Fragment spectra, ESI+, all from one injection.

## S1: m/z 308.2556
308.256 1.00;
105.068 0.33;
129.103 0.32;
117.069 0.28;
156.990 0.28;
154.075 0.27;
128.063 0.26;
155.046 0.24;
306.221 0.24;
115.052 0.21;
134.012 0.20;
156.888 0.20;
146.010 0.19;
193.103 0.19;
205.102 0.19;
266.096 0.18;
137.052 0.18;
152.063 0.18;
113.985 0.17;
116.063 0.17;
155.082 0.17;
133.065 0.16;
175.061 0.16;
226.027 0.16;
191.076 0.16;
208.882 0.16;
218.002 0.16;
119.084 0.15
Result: Tentative composition C19H34NO2+. A better scan would help confirm this. Much of the strong signal is not assigned to this ion. Elutes at 11.3 min.

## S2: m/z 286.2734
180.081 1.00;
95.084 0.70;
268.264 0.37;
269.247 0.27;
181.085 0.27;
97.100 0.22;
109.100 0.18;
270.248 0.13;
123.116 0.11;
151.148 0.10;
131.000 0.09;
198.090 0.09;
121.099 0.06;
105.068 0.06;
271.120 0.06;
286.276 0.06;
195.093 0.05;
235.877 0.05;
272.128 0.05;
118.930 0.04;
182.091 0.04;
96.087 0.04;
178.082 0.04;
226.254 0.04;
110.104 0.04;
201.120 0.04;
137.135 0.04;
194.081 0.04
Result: Tentative composition C17H36NO2+. Elutes at 11.3 min.
Peak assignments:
- 269.247: C17H33O2+ loss of NH3
- 268.264: C17H34NO+ loss of H2O
- 151.148: C11H19+ loss of C6H17NO2
- 123.116: C9H15+ loss of C8H21NO2
- 121.099: C9H13+ loss of C8H23NO2
- 109.100: C8H13+ loss of C9H23NO2
- 105.068: C8H9+ loss of C9H27NO2
- 97.100: C7H13+ loss of C10H23NO2
- 95.084: C7H11+ loss of C10H25NO2

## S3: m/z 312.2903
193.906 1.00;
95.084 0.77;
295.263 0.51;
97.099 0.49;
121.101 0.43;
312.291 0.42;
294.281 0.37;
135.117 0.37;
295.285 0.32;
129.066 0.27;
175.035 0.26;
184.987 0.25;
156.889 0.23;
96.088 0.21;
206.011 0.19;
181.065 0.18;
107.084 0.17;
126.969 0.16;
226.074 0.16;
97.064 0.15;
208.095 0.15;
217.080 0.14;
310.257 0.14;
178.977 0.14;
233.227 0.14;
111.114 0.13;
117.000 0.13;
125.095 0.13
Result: Tentative composition C19H38NO2+. Elutes at 11.6 min.

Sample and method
Source: Photorhabdus or Xenorhabdus
Acquired on: impact
Preparation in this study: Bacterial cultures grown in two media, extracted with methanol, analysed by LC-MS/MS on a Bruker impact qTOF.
Extract: methanol
Material: bacterial culture extract
Method: Bruker impact qTOF LC-MS/MS
Dataset: PhotoXeno Thai screen
